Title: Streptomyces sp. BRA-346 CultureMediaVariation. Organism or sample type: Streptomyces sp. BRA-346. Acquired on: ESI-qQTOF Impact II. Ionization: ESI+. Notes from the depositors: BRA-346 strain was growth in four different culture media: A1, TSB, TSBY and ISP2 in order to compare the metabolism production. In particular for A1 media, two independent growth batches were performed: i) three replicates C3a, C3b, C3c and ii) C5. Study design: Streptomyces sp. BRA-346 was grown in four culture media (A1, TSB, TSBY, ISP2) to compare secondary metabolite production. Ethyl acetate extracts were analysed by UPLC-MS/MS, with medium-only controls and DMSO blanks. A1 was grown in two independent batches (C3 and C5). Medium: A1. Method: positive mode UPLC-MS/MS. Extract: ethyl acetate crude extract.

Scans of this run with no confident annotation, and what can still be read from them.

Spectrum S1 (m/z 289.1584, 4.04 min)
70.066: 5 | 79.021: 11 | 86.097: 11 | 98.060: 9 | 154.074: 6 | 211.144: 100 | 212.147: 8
Candidate ion formulas, none certain: C13H25N2O3S+ (100% of fragment height). The first would be C13H24N2O3S as [M+H]+. Under C13H25N2O3S+: fragment formulas: 211.144 C11H19N2O2+, 98.060 C5H8NO+, 86.097 C5H12N+, 79.021 C2H7OS+, 70.066 C4H8N+. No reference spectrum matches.

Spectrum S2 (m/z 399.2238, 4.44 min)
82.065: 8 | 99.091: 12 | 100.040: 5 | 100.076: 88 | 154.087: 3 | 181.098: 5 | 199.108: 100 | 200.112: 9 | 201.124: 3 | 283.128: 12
Low-mass fragments fit 99.091 C5H11N2+, 82.065 C5H8N+. Candidate ion formulas, none certain: C18H31N4O6+ (87% of fragment height). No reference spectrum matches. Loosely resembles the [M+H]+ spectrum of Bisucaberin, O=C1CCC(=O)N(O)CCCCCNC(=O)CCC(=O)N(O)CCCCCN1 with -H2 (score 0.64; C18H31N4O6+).

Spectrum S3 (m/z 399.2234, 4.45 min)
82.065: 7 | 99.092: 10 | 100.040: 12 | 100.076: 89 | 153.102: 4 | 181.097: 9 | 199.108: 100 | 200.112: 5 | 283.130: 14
Low-mass fragments fit 100.040 C4H6NO2+, 99.092 C5H11N2+, 82.065 C5H8N+. Candidate ion formulas, none certain: C18H31N4O6+ (91% of fragment height). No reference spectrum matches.

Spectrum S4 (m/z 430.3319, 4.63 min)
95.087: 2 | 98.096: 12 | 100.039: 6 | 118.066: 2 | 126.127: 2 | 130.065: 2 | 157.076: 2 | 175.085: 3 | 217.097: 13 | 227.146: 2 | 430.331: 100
Composition C27H44NO3+; not identified further. This scan alone may not settle the call. (p = 0.95)

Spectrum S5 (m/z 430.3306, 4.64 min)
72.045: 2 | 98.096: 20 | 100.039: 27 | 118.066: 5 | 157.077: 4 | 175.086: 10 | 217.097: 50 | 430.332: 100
Composition C27H44NO3+; not identified further. This scan alone may not settle the call.

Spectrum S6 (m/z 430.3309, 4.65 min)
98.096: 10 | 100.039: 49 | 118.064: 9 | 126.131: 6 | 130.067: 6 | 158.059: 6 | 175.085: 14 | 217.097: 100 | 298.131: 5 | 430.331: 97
Composition C27H44NO3+; not identified further. This scan alone may not settle the call.

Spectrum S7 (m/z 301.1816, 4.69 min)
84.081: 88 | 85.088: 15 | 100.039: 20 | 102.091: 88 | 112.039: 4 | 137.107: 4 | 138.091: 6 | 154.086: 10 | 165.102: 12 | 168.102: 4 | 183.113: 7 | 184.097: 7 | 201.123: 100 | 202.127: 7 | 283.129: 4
Low-mass fragments fit 100.039 C4H6NO2+, 84.081 C5H10N+. Often a marker: 84.081 (lysine or pipecolate immonium); isomers are possible. No formula scored well. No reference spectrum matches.

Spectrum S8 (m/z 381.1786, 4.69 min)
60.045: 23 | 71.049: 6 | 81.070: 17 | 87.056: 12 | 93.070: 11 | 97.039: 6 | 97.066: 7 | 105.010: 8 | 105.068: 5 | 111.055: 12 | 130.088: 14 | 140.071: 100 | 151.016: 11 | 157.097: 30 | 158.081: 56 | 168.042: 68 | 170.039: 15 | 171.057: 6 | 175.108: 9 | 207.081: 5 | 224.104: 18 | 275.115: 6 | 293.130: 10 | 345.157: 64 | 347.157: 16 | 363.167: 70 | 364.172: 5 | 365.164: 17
Mass differences fit H2O to 363.167, 2 H2O to 345.157. Low-mass fragments fit 140.071 C7H10NO2+, 111.055 C5H7N2O+, 97.066 C6H9O+, 97.039 C4H5N2O+, 93.070 C7H9+, 87.056 C3H7N2O+, 81.070 C6H9+, 60.045 C2H6NO+. Candidate ion formulas, none certain: C20H26N2NaO4+ (81% of fragment height); C16H30ClN2O6+ (81% of fragment height). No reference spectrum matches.

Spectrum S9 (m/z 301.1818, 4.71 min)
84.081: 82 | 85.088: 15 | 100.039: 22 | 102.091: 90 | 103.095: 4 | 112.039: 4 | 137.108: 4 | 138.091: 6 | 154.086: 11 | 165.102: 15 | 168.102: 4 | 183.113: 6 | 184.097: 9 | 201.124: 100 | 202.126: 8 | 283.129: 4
Low-mass fragments fit 100.039 C4H6NO2+, 84.081 C5H10N+. Often a marker: 84.081 (lysine or pipecolate immonium); isomers are possible. No formula scored well. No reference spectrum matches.

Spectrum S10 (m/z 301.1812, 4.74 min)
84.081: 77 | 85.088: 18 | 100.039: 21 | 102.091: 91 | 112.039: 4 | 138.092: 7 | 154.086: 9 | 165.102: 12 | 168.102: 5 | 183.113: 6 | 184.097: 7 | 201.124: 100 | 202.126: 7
Low-mass fragments fit 138.092 C8H12NO+, 100.039 C4H6NO2+, 84.081 C5H10N+. Often a marker: 84.081 (lysine or pipecolate immonium); isomers are possible. No formula scored well. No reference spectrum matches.

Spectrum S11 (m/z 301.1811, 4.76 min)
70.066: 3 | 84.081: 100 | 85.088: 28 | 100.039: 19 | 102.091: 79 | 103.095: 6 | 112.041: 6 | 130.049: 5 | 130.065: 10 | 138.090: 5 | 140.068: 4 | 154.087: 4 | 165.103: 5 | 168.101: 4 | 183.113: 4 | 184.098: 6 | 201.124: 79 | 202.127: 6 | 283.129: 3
Low-mass fragments fit 100.039 C4H6NO2+, 84.081 C5H10N+. Often a marker: 84.081 (lysine or pipecolate immonium); isomers are possible. No formula scored well. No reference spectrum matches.

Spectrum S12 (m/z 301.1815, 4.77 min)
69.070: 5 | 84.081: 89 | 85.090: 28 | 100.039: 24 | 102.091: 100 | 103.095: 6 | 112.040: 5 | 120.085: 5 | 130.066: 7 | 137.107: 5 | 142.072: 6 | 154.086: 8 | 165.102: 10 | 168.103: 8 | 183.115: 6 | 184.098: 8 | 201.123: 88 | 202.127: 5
Low-mass fragments fit 100.039 C4H6NO2+, 84.081 C5H10N+. Often a marker: 84.081 (lysine or pipecolate immonium); isomers are possible. No formula scored well. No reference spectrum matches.

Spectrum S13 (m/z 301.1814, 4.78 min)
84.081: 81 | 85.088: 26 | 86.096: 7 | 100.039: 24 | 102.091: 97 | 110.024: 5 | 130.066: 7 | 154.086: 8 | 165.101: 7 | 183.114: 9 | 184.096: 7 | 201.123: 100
Low-mass fragments fit 100.039 C4H6NO2+, 86.096 C5H12N+, 84.081 C5H10N+. Often a marker: 84.081 (lysine or pipecolate immonium); isomers are possible. No formula scored well. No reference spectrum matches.

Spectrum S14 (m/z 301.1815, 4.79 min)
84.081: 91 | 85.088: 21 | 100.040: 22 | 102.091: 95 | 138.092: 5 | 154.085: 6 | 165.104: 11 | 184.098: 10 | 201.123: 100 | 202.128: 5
Low-mass fragments fit 100.040 C4H6NO2+, 84.081 C5H10N+. Often a marker: 84.081 (lysine or pipecolate immonium); isomers are possible. No formula scored well. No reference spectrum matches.

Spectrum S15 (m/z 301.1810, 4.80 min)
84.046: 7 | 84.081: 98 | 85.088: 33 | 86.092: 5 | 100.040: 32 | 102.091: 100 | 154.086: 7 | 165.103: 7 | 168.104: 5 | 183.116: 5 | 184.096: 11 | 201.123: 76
Low-mass fragments fit 100.040 C4H6NO2+, 84.081 C5H10N+. Often a marker: 84.081 (lysine or pipecolate immonium); isomers are possible. No formula scored well. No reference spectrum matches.

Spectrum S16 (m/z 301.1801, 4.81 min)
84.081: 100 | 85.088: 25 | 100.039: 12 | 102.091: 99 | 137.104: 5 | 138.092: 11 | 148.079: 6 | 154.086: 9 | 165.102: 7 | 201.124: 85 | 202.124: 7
Low-mass fragments fit 138.092 C8H12NO+, 100.039 C4H6NO2+, 84.081 C5H10N+. Often a marker: 84.081 (lysine or pipecolate immonium); isomers are possible. No formula scored well. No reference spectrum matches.

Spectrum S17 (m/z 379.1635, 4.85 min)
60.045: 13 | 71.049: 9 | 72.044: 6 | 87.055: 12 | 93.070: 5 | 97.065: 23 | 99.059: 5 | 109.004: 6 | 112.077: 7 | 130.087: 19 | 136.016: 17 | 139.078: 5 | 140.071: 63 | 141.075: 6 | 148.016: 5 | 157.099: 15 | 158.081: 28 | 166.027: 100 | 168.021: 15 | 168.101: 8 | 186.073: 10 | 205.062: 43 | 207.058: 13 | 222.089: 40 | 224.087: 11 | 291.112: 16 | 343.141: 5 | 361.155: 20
Low-mass fragments fit 140.071 C7H10NO2+, 130.087 C6H12NO2+, 93.070 C7H9+, 87.055 C3H7N2O+, 72.044 C3H6NO+, 60.045 C2H6NO+. Candidate ion formulas, none certain: C14H27N4O6S+ (93% of fragment height). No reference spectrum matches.

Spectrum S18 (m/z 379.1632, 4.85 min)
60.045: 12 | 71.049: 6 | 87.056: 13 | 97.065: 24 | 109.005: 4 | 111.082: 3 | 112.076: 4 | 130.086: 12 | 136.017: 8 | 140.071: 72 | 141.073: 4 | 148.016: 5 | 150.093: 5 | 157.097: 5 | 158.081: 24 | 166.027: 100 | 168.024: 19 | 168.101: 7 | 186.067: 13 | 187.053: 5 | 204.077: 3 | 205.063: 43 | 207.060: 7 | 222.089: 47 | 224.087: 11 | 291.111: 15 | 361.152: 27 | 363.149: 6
Mass differences fit H2O to 361.152. Low-mass fragments fit 87.056 C3H7N2O+, 60.045 C2H6NO+. No formula scored well. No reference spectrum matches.

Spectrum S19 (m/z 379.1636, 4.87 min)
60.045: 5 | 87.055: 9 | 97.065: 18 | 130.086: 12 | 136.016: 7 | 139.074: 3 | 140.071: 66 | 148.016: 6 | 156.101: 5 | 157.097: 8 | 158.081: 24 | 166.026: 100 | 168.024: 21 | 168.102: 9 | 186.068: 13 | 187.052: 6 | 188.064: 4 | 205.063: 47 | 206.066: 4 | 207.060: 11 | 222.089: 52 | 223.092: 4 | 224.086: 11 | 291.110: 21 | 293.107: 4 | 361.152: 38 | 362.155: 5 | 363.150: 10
Mass differences fit H2O to 361.152. Low-mass fragments fit 97.065 C6H9O+, 87.055 C3H7N2O+. No formula scored well. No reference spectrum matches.
